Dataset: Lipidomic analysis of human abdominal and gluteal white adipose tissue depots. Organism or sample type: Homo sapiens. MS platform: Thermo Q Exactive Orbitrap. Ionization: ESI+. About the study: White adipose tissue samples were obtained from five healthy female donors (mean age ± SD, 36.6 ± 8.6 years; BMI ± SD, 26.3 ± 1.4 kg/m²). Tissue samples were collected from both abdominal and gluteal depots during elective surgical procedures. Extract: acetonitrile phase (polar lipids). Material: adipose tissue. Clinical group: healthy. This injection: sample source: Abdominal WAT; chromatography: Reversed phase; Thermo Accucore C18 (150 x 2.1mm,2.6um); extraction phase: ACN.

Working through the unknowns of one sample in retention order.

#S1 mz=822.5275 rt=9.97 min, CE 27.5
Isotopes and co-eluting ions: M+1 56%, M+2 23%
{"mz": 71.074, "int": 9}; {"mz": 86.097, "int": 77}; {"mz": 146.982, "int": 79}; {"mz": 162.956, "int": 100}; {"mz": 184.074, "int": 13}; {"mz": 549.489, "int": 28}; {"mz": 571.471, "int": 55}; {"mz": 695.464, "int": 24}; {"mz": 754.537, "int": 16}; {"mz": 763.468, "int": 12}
Fragments with one fitting formula: 86.097 C5H12N+.

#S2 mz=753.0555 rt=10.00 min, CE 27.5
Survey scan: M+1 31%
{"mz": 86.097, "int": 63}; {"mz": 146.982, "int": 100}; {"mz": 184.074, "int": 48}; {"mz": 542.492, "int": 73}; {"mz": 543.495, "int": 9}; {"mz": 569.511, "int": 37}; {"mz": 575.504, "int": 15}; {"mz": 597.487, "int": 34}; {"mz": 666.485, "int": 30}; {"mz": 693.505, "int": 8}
Reads as multiply charged ion. This ion alone may not settle the call. Estimated probability 0.90.

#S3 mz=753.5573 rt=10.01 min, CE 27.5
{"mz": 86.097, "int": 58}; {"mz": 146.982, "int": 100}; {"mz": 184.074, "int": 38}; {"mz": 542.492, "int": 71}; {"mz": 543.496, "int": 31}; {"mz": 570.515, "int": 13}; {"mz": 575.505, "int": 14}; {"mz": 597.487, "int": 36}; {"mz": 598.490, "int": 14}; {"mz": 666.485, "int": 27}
Fragments with one fitting formula: 86.097 C5H12N+.

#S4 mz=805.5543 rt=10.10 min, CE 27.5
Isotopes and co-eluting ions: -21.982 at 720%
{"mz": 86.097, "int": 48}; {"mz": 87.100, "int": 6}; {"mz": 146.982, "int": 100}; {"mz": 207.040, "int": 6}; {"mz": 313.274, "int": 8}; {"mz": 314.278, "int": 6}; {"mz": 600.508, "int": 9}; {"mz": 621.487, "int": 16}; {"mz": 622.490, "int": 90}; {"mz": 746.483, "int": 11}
Likely the lipid PC 36:4 (C44H80NO8P, [M+Na]+). The selected precursor is its M+1 isotope peak. Estimated probability 0.83.

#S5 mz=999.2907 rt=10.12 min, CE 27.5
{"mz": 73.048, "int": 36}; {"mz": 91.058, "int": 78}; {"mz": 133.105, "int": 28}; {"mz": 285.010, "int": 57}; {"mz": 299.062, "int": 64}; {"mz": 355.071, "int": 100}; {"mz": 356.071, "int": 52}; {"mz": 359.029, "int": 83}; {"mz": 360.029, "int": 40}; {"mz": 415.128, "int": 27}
Reads as siloxane background ion. Estimated probability 0.95.

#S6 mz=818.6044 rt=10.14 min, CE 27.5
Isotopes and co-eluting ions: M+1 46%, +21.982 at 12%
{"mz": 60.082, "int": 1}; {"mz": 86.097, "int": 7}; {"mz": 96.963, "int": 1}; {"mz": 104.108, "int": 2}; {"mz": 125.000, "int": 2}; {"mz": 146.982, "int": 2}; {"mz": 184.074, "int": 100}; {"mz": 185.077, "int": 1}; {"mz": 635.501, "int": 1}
Likely formula C48H84NO7P ([M+H]+, ion C48H85NO7P+). Likely class: Glycerophospholipids. Estimated probability 0.90.
Peaks:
86.097 = C5H12N+
184.074 = C5H15NO4P+

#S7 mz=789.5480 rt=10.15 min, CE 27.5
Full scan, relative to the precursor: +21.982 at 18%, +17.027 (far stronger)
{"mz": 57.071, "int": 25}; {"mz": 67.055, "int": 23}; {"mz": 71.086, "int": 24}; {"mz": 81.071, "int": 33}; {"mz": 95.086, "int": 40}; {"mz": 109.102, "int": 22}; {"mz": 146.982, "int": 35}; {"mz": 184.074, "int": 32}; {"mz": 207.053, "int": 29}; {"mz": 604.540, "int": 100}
Composition C42H79NO10P+; not identified further. The selected precursor is its M+1 isotope peak. Estimated probability 0.96.

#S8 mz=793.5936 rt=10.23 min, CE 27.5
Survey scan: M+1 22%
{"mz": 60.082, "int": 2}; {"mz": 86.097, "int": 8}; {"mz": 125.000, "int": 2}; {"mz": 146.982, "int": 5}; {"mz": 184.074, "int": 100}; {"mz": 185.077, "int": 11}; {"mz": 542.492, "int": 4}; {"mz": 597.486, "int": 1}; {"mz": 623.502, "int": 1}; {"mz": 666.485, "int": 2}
Likely the lipid PC O-38:6 (C46H82NO7P, [M+H]+). The selected precursor is its M+1 isotope peak. Estimated probability 0.86.

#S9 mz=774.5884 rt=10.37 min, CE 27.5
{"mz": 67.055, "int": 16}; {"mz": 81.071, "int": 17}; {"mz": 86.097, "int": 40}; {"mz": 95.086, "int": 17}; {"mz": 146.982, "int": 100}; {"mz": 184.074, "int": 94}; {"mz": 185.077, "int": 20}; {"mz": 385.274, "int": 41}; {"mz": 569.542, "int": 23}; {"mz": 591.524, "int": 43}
Fragments with one fitting formula: 95.086 C7H11+, 86.097 C5H12N+, 81.071 C6H9+. The spectrum may be mixed.

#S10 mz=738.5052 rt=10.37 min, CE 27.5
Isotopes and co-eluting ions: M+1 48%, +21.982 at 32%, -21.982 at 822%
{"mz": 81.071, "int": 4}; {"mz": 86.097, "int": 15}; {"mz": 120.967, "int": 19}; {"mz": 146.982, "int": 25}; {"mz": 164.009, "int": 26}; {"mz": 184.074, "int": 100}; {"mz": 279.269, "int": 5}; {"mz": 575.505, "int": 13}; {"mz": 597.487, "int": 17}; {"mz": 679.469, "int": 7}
Tentative composition C39H74NNaO8P+. Estimated probability 0.59.
Peaks:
81.071 = C6H9+
86.097 = C5H12N+
146.982 = C2H5NaO4P+
164.009 = C2H8NNaO4P+
279.269 = C19H35O+
597.487 = C37H66NaO4+
679.469 = C37H69NaO7P+

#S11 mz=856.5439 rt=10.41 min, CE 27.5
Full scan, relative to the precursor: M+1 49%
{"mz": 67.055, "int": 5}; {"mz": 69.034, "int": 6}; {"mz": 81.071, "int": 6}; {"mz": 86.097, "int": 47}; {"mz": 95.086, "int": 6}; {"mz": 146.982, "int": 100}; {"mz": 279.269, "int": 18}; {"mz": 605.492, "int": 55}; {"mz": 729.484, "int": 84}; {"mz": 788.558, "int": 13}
Fragments with one fitting formula: 95.086 C7H11+, 86.097 C5H12N+. Commonly read as 86.097 (leucine or isoleucine immonium), though other structures fit.

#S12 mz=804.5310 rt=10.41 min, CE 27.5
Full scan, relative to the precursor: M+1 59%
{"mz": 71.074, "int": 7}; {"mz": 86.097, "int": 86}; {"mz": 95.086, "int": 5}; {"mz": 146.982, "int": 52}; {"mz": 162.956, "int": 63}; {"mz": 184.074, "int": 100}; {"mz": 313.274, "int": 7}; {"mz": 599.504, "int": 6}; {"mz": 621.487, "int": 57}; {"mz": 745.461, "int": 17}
Likely the lipid PC O-36:5 (C44H80NO7P, [M+K]+). This ion alone may not settle the call. Estimated probability 0.85.
Peaks:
86.097 = C5H12N+
95.086 = C7H11+
162.956 = C2H5KO4P+
313.274 = C19H37O3+
599.504 = C39H67O4+
745.461 = C41H71KO7P+

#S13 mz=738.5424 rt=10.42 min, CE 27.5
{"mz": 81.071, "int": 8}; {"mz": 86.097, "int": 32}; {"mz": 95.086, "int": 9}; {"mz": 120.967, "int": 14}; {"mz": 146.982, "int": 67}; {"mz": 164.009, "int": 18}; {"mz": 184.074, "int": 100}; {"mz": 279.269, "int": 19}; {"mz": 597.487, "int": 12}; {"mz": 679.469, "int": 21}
Tentative composition C40H78NNaO7P+. Likely class: Glycerophospholipids. Estimated probability 0.78. The spectrum may be mixed.
Peaks:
81.071 = C6H9+
86.097 = C5H12N+
95.086 = C7H11+
146.982 = C2H5NaO4P+
164.009 = C2H8NNaO4P+
279.269 = C19H35O+
679.469 = C37H69NaO7P+

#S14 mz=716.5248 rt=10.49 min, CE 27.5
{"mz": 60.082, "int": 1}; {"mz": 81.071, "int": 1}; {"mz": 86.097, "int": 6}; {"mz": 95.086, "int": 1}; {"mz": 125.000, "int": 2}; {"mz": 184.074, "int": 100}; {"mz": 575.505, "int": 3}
Likely formula C39H74NO8P ([M+H]+, ion C39H75NO8P+). Likely class: Glycerophospholipids. Estimated probability 0.89. The spectrum may be mixed.
Peaks:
86.097 = C5H12N+
184.074 = C5H15NO4P+
Possible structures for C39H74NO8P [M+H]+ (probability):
CCCCCCC=CCCCCCCCC(=O)OCC(COP(=O)(O)OCCNC)OC(=O)CCCCCCCC=CCCCCCCC (in silico): 0.07
CCCCCCC=CCCCCCCCC(=O)OC(COC(=O)CCCCCCCC=CCCCCCCC)COP(=O)(O)OCCNC (in silico): 0.04
not listed: 0.89

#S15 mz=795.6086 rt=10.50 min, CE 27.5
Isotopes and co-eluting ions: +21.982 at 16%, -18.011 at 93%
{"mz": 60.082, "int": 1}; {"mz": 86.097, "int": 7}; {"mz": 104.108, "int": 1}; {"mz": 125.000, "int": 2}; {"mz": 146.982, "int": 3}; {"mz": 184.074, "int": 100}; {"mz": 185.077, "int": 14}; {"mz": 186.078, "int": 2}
Likely the lipid PC O-38:5 (C46H84NO7P, [M+H]+). The selected precursor is its M+1 isotope peak. Estimated probability 0.87.

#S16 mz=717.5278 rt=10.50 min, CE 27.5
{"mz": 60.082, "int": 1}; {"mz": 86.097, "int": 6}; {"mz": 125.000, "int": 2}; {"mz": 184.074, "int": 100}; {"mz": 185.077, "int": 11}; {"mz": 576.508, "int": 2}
Tentative composition C39H75NO8P+. The spectrum may be mixed.

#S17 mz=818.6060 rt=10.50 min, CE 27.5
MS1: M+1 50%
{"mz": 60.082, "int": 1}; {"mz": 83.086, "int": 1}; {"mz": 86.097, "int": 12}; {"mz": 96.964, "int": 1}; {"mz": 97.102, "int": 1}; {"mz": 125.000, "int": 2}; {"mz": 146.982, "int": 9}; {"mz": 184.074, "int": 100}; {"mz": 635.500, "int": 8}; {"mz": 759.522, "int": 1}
Likely formula C48H84NO7P ([M+H]+, ion C48H85NO7P+). Estimated probability 0.88.
Peaks:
86.097 = C5H12N+
184.074 = C5H15NO4P+

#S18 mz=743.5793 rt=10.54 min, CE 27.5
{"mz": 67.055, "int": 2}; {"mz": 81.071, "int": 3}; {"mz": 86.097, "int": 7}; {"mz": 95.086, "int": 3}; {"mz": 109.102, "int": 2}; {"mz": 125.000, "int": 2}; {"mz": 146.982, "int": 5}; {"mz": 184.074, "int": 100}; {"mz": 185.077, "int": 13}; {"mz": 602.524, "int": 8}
Likely the lipid PC O-34:3 (C42H80NO7P, [M+H]+). The selected precursor is its M+1 isotope peak. Estimated probability 0.82. The spectrum may be mixed.

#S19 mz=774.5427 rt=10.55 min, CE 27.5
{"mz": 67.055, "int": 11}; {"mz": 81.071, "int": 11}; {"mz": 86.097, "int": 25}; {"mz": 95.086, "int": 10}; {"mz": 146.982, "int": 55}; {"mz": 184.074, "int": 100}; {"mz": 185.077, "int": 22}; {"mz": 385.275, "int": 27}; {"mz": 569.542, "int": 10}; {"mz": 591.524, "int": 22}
Likely formula C45H76NO7P ([M+H]+, ion C45H77NO7P+). Likely class: Glycerophospholipids. Estimated probability 0.73. The spectrum may be mixed.
Peaks:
67.055 = C5H7+
81.071 = C6H9+
86.097 = C5H12N+
95.086 = C7H11+
184.074 = C5H15NO4P+
385.275 = C25H37O3+
591.524 = C37H69NO4+•

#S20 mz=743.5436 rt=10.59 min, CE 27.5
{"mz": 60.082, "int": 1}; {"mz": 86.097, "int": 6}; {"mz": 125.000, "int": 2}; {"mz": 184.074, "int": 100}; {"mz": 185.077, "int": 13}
Tentative composition C41H77NO8P+. The spectrum may be mixed.

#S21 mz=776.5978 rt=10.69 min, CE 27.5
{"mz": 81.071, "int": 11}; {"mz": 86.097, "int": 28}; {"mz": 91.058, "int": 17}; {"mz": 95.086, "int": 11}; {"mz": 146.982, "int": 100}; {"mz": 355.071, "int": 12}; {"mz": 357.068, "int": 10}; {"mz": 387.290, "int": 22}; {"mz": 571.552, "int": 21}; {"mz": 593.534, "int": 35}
Tentative composition C46H83NO6P+. This ion alone may not settle the call. The spectrum may be mixed.

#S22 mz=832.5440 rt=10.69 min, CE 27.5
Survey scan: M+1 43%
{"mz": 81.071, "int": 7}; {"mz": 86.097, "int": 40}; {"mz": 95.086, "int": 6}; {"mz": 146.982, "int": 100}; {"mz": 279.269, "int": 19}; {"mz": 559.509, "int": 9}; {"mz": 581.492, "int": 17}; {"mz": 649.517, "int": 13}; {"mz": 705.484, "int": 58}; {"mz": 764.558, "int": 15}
Fragments with one fitting formula: 95.086 C7H11+, 86.097 C5H12N+, 81.071 C6H9+.

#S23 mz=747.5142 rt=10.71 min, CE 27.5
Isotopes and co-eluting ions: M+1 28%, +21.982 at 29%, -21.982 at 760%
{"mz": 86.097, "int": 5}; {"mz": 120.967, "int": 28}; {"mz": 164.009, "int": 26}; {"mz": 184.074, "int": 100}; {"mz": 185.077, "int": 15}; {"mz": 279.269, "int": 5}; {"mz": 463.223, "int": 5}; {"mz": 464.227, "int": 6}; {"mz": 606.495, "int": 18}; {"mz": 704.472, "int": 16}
Tentative composition C41H74NNaO7P+. Likely class: Glycerophospholipids. The selected precursor is its M+1 isotope peak. Estimated probability 0.71.

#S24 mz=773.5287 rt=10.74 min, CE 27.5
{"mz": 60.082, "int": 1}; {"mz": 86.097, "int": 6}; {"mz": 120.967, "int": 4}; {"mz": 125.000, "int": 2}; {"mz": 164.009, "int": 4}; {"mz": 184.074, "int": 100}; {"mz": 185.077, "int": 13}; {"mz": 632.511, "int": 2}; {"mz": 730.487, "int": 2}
Tentative composition C43H76NNaO7P+. Likely class: Glycerophospholipids. The selected precursor is its M+1 isotope peak. Estimated probability 0.75. The spectrum may be mixed.

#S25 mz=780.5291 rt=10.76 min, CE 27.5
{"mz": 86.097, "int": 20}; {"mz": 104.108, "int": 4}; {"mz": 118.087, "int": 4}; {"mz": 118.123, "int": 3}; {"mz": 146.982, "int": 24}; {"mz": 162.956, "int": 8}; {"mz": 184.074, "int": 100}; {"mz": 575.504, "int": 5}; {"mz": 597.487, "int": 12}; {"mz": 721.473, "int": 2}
Likely the lipid PC O-34:3 (C42H80NO7P, [M+K]+). This ion alone may not settle the call. Estimated probability 0.73. The spectrum may be mixed.
Peaks:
86.097 = C5H12N+
118.087 = C5H12NO2+
162.956 = C2H5KO4P+
575.504 = C37H67O4+

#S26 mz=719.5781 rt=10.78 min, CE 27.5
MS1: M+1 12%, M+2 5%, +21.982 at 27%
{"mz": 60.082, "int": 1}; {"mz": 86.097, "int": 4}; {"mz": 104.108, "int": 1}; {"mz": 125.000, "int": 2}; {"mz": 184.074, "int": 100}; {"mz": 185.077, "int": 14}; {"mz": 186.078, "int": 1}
Likely the lipid PC O-32:1 (C40H80NO7P, [M+H]+). The selected precursor is its M+1 isotope peak. Estimated probability 0.81.

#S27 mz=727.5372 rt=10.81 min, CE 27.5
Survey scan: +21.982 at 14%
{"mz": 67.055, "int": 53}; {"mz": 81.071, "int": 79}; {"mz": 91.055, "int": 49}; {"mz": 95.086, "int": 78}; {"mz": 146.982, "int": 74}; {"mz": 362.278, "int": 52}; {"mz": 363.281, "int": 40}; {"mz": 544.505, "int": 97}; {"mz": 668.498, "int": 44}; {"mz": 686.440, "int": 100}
Fragments with one fitting formula: 95.086 C7H11+, 91.055 C7H7+, 81.071 C6H9+. Commonly read as 91.055 (benzyl or tropylium), though other structures fit.

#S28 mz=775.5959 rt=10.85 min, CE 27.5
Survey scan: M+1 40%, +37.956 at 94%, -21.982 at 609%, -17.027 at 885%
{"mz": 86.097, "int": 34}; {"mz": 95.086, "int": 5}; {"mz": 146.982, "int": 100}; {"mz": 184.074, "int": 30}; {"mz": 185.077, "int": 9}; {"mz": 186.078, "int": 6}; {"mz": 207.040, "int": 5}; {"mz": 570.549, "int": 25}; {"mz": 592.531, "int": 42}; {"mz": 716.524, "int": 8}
Composition C42H84N2O8P+; not identified further. This ion alone may not settle the call. Estimated probability 0.92.
Peaks:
86.097 = C5H12N+
95.086 = C7H11+
184.074 = C5H15NO4P+
570.549 = C35H72NO4+
592.531 = C37H70NO4+
716.524 = C39H75NO8P+

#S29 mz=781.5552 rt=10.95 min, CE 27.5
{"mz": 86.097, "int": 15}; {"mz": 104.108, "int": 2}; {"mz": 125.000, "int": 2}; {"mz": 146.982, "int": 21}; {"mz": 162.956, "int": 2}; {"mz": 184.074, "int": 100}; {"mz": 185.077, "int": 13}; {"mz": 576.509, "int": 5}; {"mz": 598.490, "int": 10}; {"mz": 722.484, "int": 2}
Tentative composition C42H80NNaO8P+. The selected precursor is its M+1 isotope peak. Estimated probability 0.82. The spectrum may be mixed.

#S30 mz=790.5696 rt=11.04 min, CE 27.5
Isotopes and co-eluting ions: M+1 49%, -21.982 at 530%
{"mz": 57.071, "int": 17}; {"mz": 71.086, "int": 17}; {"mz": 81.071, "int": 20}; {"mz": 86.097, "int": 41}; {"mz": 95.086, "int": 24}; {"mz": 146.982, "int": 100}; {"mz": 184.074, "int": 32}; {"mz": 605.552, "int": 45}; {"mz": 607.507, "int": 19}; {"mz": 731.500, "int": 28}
Fragments with one fitting formula: 95.086 C7H11+, 86.097 C5H12N+.

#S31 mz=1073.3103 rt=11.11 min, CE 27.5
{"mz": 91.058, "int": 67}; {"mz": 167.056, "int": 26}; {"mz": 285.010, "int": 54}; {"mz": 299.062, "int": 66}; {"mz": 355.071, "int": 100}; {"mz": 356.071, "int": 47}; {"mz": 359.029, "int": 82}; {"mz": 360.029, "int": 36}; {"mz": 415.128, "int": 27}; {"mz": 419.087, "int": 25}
Reads as siloxane background ion. Estimated probability 0.95.

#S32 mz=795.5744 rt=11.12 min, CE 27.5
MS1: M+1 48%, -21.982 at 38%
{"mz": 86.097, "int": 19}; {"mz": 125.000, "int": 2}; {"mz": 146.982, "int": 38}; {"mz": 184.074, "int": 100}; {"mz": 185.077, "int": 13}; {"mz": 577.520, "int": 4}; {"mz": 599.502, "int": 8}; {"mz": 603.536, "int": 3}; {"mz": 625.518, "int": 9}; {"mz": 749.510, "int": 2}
Reads as multiply charged ion. This ion alone may not settle the call. Estimated probability 0.90.

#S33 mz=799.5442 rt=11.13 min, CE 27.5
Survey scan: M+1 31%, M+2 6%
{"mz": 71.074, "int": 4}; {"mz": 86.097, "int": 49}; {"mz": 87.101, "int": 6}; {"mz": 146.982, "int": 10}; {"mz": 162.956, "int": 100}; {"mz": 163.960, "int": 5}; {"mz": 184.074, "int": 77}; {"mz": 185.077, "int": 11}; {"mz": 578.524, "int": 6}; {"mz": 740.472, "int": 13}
A weak lead: PC O-34:2;O, C42H82NO8P, [M+K]+. The selected precursor is its M+1 isotope peak. Estimated probability 0.62.

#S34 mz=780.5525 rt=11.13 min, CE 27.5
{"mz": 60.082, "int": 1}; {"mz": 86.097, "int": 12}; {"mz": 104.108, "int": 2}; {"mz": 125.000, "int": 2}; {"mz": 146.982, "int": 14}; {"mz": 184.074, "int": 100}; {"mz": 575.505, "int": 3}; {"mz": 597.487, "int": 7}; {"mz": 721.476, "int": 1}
Tentative composition C42H80NNaO8P+. This ion alone may not settle the call. Estimated probability 0.83. The spectrum may be mixed.
Peaks:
86.097 = C5H12N+
146.982 = C2H5NaO4P+
